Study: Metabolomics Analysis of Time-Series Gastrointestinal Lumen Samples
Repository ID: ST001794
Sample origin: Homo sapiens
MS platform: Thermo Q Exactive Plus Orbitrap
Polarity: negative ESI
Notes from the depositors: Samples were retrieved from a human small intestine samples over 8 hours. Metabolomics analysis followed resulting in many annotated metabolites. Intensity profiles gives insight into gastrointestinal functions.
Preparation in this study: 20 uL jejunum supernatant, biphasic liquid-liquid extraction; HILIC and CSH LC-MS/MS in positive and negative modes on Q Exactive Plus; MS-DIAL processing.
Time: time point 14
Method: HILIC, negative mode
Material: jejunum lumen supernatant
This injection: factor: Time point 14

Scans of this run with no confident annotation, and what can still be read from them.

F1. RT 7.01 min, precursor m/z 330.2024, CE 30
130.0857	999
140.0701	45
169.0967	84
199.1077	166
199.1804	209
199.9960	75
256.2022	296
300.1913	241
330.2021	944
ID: Neutral losses: CH2O to 300.1913, C2H2O3 to 256.2022. Fragment formulas: 300.1913 C14H26N3O4-, 199.1804 C11H23N2O-, 130.0857 C6H12NO2-. Tentatively Ser-Leu-Ile, CCC(C)C(NC(=O)C(CC(C)C)NC(=O)C(N)CO)C(=O)O or a related isomer (C15H29N3O5, [M-H]-). Likely class: Carboxylic acids and derivatives.
Chance of each structure for C15H29N3O5 [M-H]-: Ser-Leu-Leu, CC(C)CC(NC(=O)C(CC(C)C)NC(=O)C(N)CO)C(=O)O 0.06 | Ser-Ile-Leu, CCC(C)C(NC(=O)C(N)CO)C(=O)NC(CC(C)C)C(=O)O 0.05 | Ser-Ile-Ile, CCC(C)C(NC(=O)C(NC(=O)C(N)CO)C(C)CC)C(=O)O 0.04 | Ser-Leu-Ile, CCC(C)C(NC(=O)C(CC(C)C)NC(=O)C(N)CO)C(=O)O 0.04 | other 0.81

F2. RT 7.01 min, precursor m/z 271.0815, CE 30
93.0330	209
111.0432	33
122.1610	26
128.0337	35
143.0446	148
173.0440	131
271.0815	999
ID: The ion is C12H15O7-. This scan alone may not settle the call.

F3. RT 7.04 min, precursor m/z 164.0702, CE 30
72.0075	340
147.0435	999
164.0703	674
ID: Neutral losses: NH3 to 147.0435. Main product ions: 147.0435 C9H7O2-, 72.0075 C2H2NO2-. Phenylalanine, NC(Cc1ccccc1)C(=O)O; C9H11NO2, [M-H]-. No standard was run. Likely class: Carboxylic acids and derivatives.
Chance of each structure for C9H11NO2 [M-H]-: Phenylalanine, NC(Cc1ccccc1)C(=O)O 0.97 | other 0.03

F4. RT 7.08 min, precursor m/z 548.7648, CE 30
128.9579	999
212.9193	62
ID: Likely inorganic or metal-containing ion.

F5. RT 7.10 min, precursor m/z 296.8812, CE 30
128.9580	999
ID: Likely inorganic or metal-containing ion.

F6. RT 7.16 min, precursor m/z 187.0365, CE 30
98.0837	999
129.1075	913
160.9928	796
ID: Tentatively CCC(C)SSc1ncc[nH]1 or a related isomer (C7H12N2S2, [M-H]-).

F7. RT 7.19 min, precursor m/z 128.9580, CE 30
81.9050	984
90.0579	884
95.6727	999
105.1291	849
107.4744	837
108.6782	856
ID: Tentative composition C3HN2S2-. Some main peaks are unassigned, so the spectrum may be mixed.

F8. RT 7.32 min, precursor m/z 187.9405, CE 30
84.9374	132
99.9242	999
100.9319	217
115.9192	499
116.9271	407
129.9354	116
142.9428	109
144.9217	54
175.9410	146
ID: Likely inorganic or metal-containing ion.

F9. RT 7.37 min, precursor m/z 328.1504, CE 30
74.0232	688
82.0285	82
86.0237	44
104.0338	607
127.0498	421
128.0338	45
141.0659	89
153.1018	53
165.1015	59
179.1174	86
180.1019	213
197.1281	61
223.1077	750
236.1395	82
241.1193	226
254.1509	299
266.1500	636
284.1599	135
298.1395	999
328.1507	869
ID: Neutral losses: CH2O to 298.1395, CO2 to 284.1599. Formula candidates: C14H22N3O6-, score 0.66; C12H27NO7P-, score 0.16. The first would be C14H23N3O6 as [M-H]-. Assuming C14H22N3O6-: assigned ions: 298.1395 C13H20N3O5-, 266.1500 C13H20N3O3-, 223.1077 C11H15N2O3-, 127.0498 C5H7N2O2-, 104.0338 C3H6NO3-, 74.0232 C2H4NO2-.

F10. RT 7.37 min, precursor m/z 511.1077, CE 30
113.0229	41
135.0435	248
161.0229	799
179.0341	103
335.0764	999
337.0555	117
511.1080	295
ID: Neutral losses: C6H8O6 to 335.0764. Fragments: 179.0341 C9H7O4-, 161.0229 C9H5O3-, 135.0435 C8H7O2-, 113.0229 C5H5O3-. Ion C22H23O14-, likely [M-H]- of C22H24O14; structure open.
Chance of each structure for C22H24O14 [M-H]-: O=C(C=Cc1ccc(O)c(OC2OC(C(=O)O)C(O)C(O)C2O)c1)OC1CC2(O)CC(OC2=O)C1O (in silico) 0.05 | O=C(C=Cc1ccc(OC2OC(C(=O)O)C(O)C(O)C2O)c(O)c1)OC1CC2(O)CC(OC2=O)C1O (in silico) 0.05 | other 0.90

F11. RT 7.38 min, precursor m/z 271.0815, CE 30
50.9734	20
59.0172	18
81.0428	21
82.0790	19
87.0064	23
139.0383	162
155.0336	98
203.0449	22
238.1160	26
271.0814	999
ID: Neutral losses: C5H8O4 to 139.0383. Main product ions: 155.0336 C7H7O4-, 139.0383 C7H7O3-. Tentative composition C12H15O7-.

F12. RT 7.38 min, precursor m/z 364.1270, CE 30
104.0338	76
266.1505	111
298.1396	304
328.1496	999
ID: Neutral losses: HCl to 328.1496. Ion C14H23ClN3O6-, likely [M+Cl]- of C14H23N3O6; structure open. This scan alone may not settle the call.
Chance of each structure for C14H23N3O6 [M+Cl]-: CCC(C)C(NC(=O)C1CCC(=O)N1)C(=O)NC(CO)C(=O)O (in silico) 0.07 | CC(C)CC(NC(=O)C1CCC(=O)N1)C(=O)NC(CO)C(=O)O (in silico) 0.05 | other 0.88

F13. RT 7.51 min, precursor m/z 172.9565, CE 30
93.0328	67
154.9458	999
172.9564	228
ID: Likely inorganic or metal-containing ion.

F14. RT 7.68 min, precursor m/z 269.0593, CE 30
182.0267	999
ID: Ion C11H13N2O4S-, likely [M-H]- of C11H14N2O4S; structure open. Likely class: Carboxylic acids and derivatives.
Chance of each structure for C11H14N2O4S [M-H]-: 3-(Cystein-S-yl)paracetamol, CC(=O)Nc1ccc(O)c(SCC(N)C(=O)O)c1 0.39 | other 0.61

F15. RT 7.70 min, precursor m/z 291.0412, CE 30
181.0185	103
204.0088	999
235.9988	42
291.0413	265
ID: [M+Na-2H]- of C11H14N2O4S; best candidate, uncertain: 3-(Cystein-S-yl)paracetamol, CC(=O)Nc1ccc(O)c(SCC(N)C(=O)O)c1. Likely class: Carboxylic acids and derivatives. Another ion of the same compound would help confirm this.
